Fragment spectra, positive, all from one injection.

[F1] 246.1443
Ion at 72.083, int. 4
Ion at 84.047, int. 5
Ion at 85.041, int. 6
Ion at 86.098, int. 10
Ion at 93.071, int. 4
Ion at 98.026, int. 12
Ion at 103.056, int. 15
Ion at 110.025, int. 19 [C5H4NO2+]
Ion at 113.108, int. 14
Ion at 120.081, int. 100 [C8H10N+]
Ion at 121.084, int. 13
Ion at 124.038, int. 5
Ion at 131.051, int. 5
Ion at 141.102, int. 27 [C7H13N2O+]
Ion at 142.105, int. 5
Ion at 149.060, int. 6 [C9H9O2+ loss of CH11N3O2]
Ion at 166.085, int. 29 [C9H12NO2+ loss of CH8N2O2]
Ion at 187.105, int. 5
Call: [M+H]+ of C10H19N3O4; a weak lead is Asn-Leu, CC(C)CC(NC(=O)C(N)CC(N)=O)C(=O)O or something close to it. Likely class: Carboxylic acids and derivatives. A better scan would help confirm this. Estimated probability 0.59. Retention 33 s.
Ranked candidates for C10H19N3O4 [M+H]+: Asn-Leu, CC(C)CC(NC(=O)C(N)CC(N)=O)C(=O)O 0.59; Asparaginyl-Isoleucine, CCC(C)C(NC(=O)C(N)CC(N)=O)C(=O)O 0.04; other 0.37

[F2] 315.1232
Ion at 91.057, int. 4
Ion at 102.060, int. 3
Ion at 105.034, int. 44 [C7H5O+]
Ion at 106.035, int. 5
Ion at 109.103, int. 4
Ion at 123.077, int. 4
Ion at 128.108, int. 4
Ion at 130.061, int. 4
Ion at 149.059, int. 100 [C9H9O2+]
Ion at 150.065, int. 13
Ion at 183.069, int. 4
Call: Best ion formula, uncertain: C18H19O5+. This ion alone may not settle the call. Estimated probability 0.74. Retention 104 s.

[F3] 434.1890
Ion at 120.081, int. 14 [C8H10N+]
Ion at 127.087, int. 13 [C6H11N2O+]
Ion at 137.047, int. 9 [C5H5N4O+]
Ion at 159.058, int. 6 [C6H11N2OS+]
Ion at 166.086, int. 6 [C9H12NO2+]
Ion at 169.097, int. 44 [C8H13N2O2+]
Ion at 201.069, int. 40
Ion at 240.171, int. 9 [C12H22N3O2+]
Ion at 257.197, int. 13 [C12H25N4O2+]
Ion at 272.141, int. 10 [C15H18N3O2+]
Ion at 289.167, int. 13
Ion at 306.131, int. 16 [C12H24N3O2S2+]
Ion at 323.155, int. 17 [C12H27N4O2S2+]
Ion at 337.105, int. 20 [C16H21N2O2S2+ loss of CH11N3O2]
Ion at 347.155, int. 6 [C14H27N4O2S2+ loss of C3H5NO2]
Ion at 392.179, int. 29
Ion at 416.179, int. 12 [C17H30N5O3S2+ loss of H2O]
Ion at 434.188, int. 100 [C17H32N5O4S2+ (precursor)]
Call: Likely formula C17H31N5O4S2 ([M+H]+, ion C17H32N5O4S2+). A better scan would help confirm this. Estimated probability 0.81. Retention 29 s.

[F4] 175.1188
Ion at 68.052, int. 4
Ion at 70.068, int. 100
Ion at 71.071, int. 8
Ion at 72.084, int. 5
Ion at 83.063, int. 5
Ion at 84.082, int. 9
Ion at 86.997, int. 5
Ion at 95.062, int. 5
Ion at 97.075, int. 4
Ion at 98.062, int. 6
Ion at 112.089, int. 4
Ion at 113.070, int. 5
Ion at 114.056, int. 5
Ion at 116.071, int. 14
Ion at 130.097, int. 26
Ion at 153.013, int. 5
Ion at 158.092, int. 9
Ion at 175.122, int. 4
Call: Ion formula C6H15N4O2+; adduct and structure open. A better scan would help confirm this. Some main peaks are unassigned, so the spectrum may be mixed. Retention 14 s.

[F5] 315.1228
Ion at 72.085, int. 5
Ion at 86.100, int. 6
Ion at 105.034, int. 41 [C7H5O+ benzoyl]
Ion at 105.071, int. 5 [C8H9+]
Ion at 133.097, int. 4
Ion at 136.076, int. 6
Ion at 149.059, int. 100 [C9H9O2+ from *CCOC(=O)c1ccccc1]
Ion at 150.067, int. 13 [C9H10O2+•]
Ion at 163.150, int. 4
Ion at 173.130, int. 11
Ion at 179.080, int. 4
Call: Likely Diethylene glycol dibenzoate, O=C(OCCOCCOC(=O)c1ccccc1)c1ccccc1 (C18H18O5, [M+H]+). Estimated probability 0.82. Retention 132 s.
Ranked candidates for C18H18O5 [M+H]+: Diethylene glycol dibenzoate, O=C(OCCOCCOC(=O)c1ccccc1)c1ccccc1 0.82; other 0.18

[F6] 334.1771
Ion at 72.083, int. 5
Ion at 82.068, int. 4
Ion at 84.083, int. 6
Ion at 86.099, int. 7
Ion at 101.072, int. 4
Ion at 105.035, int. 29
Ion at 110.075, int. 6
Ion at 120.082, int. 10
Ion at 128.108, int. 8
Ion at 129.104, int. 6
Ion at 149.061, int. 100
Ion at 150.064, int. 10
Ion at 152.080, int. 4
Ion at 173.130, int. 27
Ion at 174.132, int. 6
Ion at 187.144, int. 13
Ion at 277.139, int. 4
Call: Best ion formula, uncertain: C17H24N3O4+. The call may need more than this one scan. Retention 149 s.

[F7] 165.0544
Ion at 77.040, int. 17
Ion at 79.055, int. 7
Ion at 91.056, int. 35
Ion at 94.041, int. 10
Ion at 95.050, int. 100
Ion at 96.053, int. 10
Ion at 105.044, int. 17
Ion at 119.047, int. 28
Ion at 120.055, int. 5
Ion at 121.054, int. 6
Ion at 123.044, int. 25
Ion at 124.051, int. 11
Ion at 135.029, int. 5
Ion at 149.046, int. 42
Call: Best ion formula, uncertain: C9H9O3+. Retention 21 s.

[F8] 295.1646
Ion at 91.056, int. 11
Ion at 92.060, int. 3
Ion at 107.050, int. 3
Ion at 109.067, int. 3
Ion at 119.050, int. 25
Ion at 120.054, int. 3
Ion at 136.077, int. 100 [C8H10NO+]
Ion at 137.078, int. 6
Call: Ion formula C15H23N2O4+; adduct and structure open. A better scan would help confirm this. Estimated probability 0.97. Retention 135 s.

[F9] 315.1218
Ion at 83.063, int. 4
Ion at 84.045, int. 6
Ion at 84.083, int. 9
Ion at 86.098, int. 4
Ion at 102.052, int. 3
Ion at 105.035, int. 34
Ion at 107.052, int. 3
Ion at 130.087, int. 4
Ion at 132.100, int. 6
Ion at 136.075, int. 19
Ion at 141.061, int. 4
Ion at 143.119, int. 5
Ion at 149.059, int. 100 [C9H9O2+ from *CCOC(=O)c1ccccc1]
Ion at 150.064, int. 7
Ion at 166.089, int. 4
Ion at 167.087, int. 3
Ion at 169.046, int. 10
Ion at 226.118, int. 3
Call: Likely Diethylene glycol dibenzoate, O=C(OCCOCCOC(=O)c1ccccc1)c1ccccc1 (C18H18O5, [M+H]+). Estimated probability 0.78. Retention 59 s.
Ranked candidates for C18H18O5 [M+H]+: Diethylene glycol dibenzoate, O=C(OCCOCCOC(=O)c1ccccc1)c1ccccc1 0.78; other 0.22

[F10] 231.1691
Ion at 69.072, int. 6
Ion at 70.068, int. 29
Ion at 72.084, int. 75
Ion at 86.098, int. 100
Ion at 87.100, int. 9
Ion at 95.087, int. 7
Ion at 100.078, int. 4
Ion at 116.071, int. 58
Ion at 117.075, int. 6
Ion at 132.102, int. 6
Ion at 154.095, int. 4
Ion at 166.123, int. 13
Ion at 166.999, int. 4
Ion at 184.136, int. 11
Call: Ion formula C11H23N2O3+; adduct and structure open. A better scan would help confirm this. Some main peaks are unassigned, so the spectrum may be mixed. Retention 55 s.

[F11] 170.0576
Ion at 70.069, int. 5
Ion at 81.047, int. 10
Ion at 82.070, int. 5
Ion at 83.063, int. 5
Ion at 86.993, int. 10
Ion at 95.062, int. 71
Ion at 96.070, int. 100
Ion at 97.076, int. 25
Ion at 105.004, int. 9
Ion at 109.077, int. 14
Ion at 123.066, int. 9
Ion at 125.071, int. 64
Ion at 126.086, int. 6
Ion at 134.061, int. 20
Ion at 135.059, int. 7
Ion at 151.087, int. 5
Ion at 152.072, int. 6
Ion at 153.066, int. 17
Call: Best ion formula, uncertain: C6H13KNO2+. This ion alone may not settle the call. Some main peaks are unassigned, so the spectrum may be mixed. Retention 15 s.

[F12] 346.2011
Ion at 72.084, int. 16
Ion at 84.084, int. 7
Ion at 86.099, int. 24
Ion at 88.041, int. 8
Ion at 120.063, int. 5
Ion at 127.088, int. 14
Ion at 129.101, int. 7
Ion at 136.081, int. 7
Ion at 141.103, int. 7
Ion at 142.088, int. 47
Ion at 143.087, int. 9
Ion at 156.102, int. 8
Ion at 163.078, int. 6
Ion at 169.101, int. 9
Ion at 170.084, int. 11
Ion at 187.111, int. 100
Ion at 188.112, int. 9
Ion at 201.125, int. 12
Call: By mass alone: 169.101 C13H13+, 156.102 C8H14NO2+. Retention 157 s.

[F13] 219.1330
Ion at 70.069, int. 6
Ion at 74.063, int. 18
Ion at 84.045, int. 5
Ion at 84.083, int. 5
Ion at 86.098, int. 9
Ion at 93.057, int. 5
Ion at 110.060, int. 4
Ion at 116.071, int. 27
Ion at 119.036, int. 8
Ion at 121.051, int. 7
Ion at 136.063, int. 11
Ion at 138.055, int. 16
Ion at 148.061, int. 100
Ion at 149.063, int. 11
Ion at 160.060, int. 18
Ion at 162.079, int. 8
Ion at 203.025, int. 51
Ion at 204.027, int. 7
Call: Ion formula C9H19N2O4+; adduct and structure open. A better scan would help confirm this. Retention 20 s.

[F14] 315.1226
Ion at 105.034, int. 39 [C7H5O+ benzoyl]
Ion at 123.080, int. 5 [C8H11O+]
Ion at 149.059, int. 100 [C9H9O2+ from *CCOC(=O)c1ccccc1]
Ion at 150.062, int. 12
Call: Likely Diethylene glycol dibenzoate, O=C(OCCOCCOC(=O)c1ccccc1)c1ccccc1 (C18H18O5, [M+H]+). Estimated probability 0.84. Retention 8 s.
Ranked candidates for C18H18O5 [M+H]+: Diethylene glycol dibenzoate, O=C(OCCOCCOC(=O)c1ccccc1)c1ccccc1 0.84; other 0.16

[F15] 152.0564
Ion at 68.985, int. 5
Ion at 80.053, int. 11
Ion at 81.009, int. 8 [C3HN2O+ loss of C2H5N3]
Ion at 82.040, int. 7 [C3H4N3+ loss of C2H2N2O]
Ion at 84.044, int. 5
Ion at 107.036, int. 6
Ion at 108.044, int. 12
Ion at 110.036, int. 49 [C4H4N3O+ loss of CH2N2]
Ion at 110.060, int. 13
Ion at 126.050, int. 5
Ion at 128.047, int. 10
Ion at 135.030, int. 100 [C5H3N4O+ loss of NH3]
Ion at 136.015, int. 9
Ion at 136.033, int. 14
Ion at 152.056, int. 27 [C5H6N5O+ (precursor)]
Call: Ion formula C5H6N5O+; adduct and structure open. Likely class: Imidazopyrimidines. A better scan would help confirm this. Estimated probability 0.98. Retention 24 s.

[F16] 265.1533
Ion at 103.054, int. 11 [C8H7+]
Ion at 104.057, int. 4
Ion at 120.081, int. 100 [C8H10N+]
Ion at 121.085, int. 11
Call: [M+H]+ of C14H20N2O3; a weak lead is Phenylalanylvaline, CC(C)C(NC(=O)C(N)Cc1ccccc1)C(=O)O or something close to it. Likely class: Carboxylic acids and derivatives. Estimated probability 0.67. Retention 114 s.
Ranked candidates for C14H20N2O3 [M+H]+: Phenylalanylvaline, CC(C)C(NC(=O)C(N)Cc1ccccc1)C(=O)O 0.67; other 0.33

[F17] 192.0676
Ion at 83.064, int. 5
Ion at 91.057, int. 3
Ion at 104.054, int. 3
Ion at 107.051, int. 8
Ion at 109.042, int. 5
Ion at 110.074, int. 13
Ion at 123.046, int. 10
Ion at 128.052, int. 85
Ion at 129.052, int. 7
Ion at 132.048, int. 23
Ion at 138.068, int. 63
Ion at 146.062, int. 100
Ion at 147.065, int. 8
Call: Best ion formula, uncertain: C7H14NO3S+. The call may need more than this one scan. Retention 161 s.

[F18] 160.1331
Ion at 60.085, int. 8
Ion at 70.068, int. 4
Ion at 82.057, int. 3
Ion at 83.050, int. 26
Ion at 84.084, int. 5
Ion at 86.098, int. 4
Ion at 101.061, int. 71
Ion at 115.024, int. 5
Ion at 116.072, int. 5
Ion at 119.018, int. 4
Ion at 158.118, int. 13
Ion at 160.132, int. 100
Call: Ion formula C8H18NO2+; adduct and structure open. A better scan would help confirm this. Retention 16 s.

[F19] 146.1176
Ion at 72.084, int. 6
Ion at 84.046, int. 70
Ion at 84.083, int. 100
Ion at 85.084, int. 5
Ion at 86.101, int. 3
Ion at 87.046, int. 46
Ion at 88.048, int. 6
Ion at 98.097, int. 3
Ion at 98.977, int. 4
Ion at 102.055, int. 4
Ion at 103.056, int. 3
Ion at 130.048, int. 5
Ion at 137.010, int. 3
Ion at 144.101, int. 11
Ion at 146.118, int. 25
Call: Ion formula C7H16NO2+; adduct and structure open. A better scan would help confirm this. Some main peaks are unassigned, so the spectrum may be mixed. Retention 16 s.

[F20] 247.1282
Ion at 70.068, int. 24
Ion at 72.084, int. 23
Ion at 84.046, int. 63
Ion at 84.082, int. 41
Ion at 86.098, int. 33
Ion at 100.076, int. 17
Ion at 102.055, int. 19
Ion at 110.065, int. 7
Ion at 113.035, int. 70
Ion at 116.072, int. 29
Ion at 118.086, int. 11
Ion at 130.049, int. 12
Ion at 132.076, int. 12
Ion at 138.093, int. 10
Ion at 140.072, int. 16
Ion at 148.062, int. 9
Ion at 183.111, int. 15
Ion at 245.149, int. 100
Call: Ion formula C10H19N2O5+; adduct and structure open. A better scan would help confirm this. Retention 20 s.

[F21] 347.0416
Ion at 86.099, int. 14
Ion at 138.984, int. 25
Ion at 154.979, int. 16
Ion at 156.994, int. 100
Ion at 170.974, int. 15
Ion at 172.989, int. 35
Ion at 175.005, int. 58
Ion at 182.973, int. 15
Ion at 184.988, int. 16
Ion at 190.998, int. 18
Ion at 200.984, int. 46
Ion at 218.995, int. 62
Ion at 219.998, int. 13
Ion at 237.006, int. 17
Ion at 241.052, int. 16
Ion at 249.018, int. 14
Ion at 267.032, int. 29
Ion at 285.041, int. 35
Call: Reads as iron adduct ion (FeC12H19O8+). Estimated probability 0.81. Retention 48 s.

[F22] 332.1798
Ion at 74.064, int. 5
Ion at 84.048, int. 9
Ion at 86.098, int. 21
Ion at 102.057, int. 10
Ion at 105.036, int. 15
Ion at 129.101, int. 6
Ion at 130.060, int. 8
Ion at 149.060, int. 100 [C9H9O2+]
Ion at 150.065, int. 6
Ion at 187.142, int. 5
Ion at 196.141, int. 9
Ion at 197.127, int. 6 [C10H17N2O2+]
Ion at 215.140, int. 11
Call: Best ion formula, uncertain: C14H26N3O6+. The call may need more than this one scan. Estimated probability 0.63. Retention 41 s.

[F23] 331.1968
Ion at 72.083, int. 7
Ion at 86.098, int. 10
Ion at 105.035, int. 27
Ion at 141.022, int. 8
Ion at 141.103, int. 11 [C7H13N2O+]
Ion at 149.059, int. 100 [C9H9O2+]
Ion at 150.063, int. 7
Ion at 156.991, int. 5
Ion at 159.033, int. 8
Ion at 159.091, int. 11 [C10H11N2+]
Ion at 167.000, int. 6
Ion at 182.950, int. 9
Ion at 183.062, int. 6
Ion at 185.012, int. 17
Ion at 186.124, int. 6 [C8H16N3O2+]
Ion at 203.023, int. 12
Ion at 213.159, int. 5 [C11H21N2O2+]
Ion at 221.030, int. 5
Call: Best ion formula, uncertain: C14H27N4O5+. The call may need more than this one scan. Estimated probability 0.59. Retention 57 s.

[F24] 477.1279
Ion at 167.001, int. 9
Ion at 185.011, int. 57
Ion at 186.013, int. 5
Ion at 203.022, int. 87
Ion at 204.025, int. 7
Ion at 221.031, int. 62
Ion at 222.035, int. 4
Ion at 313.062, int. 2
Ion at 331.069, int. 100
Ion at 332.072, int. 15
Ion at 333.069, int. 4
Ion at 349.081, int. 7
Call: Likely metal adduct ion. Estimated probability 0.73. Retention 52 s.

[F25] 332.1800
Ion at 84.047, int. 4
Ion at 84.083, int. 5
Ion at 86.098, int. 7
Ion at 101.075, int. 4
Ion at 102.059, int. 9
Ion at 105.034, int. 30
Ion at 128.070, int. 3
Ion at 130.086, int. 6 [C6H12NO2+]
Ion at 132.100, int. 7
Ion at 142.086, int. 12 [C7H12NO2+]
Ion at 149.059, int. 100 [C9H9O2+]
Ion at 150.062, int. 7
Ion at 157.095, int. 4
Ion at 173.092, int. 11 [C7H13N2O3+]
Ion at 175.088, int. 4
Ion at 187.106, int. 8
Ion at 188.112, int. 3
Ion at 197.131, int. 5
Call: Likely formula C14H25N3O6 ([M+H]+, ion C14H26N3O6+). A better scan would help confirm this. Estimated probability 0.84. Retention 74 s.

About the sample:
Sample origin: Homo sapiens
MS platform: maXis
Preparation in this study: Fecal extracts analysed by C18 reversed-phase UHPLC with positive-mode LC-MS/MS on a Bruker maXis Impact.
Study design: Human fecal samples were collected at baseline and after ketone supplementation added to a ketogenic diet. The untargeted metabolomics design compares the same participants before and after supplementation.
Time: post supplementation
Material: feces
Method: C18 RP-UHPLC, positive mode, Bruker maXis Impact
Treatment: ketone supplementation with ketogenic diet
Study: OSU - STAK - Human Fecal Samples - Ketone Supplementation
